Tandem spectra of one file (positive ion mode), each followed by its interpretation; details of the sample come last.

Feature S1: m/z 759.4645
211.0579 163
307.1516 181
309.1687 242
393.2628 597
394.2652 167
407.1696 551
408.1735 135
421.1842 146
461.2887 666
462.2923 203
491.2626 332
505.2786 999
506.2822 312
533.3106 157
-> No confident formula. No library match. RT = 36.4 min

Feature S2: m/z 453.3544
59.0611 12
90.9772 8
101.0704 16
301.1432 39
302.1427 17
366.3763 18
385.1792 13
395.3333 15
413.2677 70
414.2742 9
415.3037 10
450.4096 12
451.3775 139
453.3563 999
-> Small ions: 59.0611 C2H7N2+. No confident formula. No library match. RT = 36.6 min

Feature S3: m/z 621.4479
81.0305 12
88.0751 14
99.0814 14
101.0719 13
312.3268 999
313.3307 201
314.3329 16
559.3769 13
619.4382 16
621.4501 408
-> Candidate ion formulas, none certain: C35H61N2O7+, score 0.09. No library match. RT = 37.1 min

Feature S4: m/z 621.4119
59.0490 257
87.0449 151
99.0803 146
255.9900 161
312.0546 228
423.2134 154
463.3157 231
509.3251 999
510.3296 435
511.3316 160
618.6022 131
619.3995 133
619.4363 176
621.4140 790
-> Small ions: 59.0490 C3H7O+. No confident formula. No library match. RT = 36.8 min

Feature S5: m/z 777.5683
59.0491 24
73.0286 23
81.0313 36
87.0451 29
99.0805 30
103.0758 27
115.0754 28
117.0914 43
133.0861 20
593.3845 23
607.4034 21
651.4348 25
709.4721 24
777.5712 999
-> Small ions: 133.0861 C6H13O3+, 117.0914 C6H13O2+, 115.0754 C6H11O2+, 103.0758 C5H11O2+, 99.0805 C6H11O+, 73.0286 C3H5O2+, 59.0491 C3H7O+. No confident formula. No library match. RT = 36.1 min

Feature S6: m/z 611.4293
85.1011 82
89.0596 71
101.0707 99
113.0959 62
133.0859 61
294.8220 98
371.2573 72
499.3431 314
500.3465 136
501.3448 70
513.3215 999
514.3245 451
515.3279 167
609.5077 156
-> Small ions: 133.0859 C6H13O3+, 101.0707 C4H9N2O+, 89.0596 C4H9O2+, 85.1011 C6H13+. No confident formula. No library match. RT = 36.9 min

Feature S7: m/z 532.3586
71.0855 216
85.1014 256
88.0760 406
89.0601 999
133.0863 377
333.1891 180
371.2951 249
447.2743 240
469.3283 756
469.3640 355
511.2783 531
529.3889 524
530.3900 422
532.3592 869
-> Small ions: 133.0863 C6H13O3+, 89.0601 C4H9O2+, 88.0760 C4H10NO+, 85.1014 C6H13+, 71.0855 C5H11+. No confident formula. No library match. RT = 36.5 min

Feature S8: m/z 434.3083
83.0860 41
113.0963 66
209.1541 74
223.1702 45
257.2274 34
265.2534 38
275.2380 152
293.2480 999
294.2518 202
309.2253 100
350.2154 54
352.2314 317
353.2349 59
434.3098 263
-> Small ions: 113.0963 C7H13O+. Candidate ion formulas, none certain: C26H44NO2S+, score 0.13. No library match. RT = 36.4 min

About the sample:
Organism or sample type: Pseudomonas aurantiaca
MS platform: maXis
Preparation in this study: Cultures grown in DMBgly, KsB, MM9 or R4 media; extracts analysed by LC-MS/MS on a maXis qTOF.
Medium: KsB
Strain: PB-St2
Study: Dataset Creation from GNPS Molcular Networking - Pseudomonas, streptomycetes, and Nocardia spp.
Keywords: paired omics, Pseudomonas, Nocardia, Streptomycetes
MassIVE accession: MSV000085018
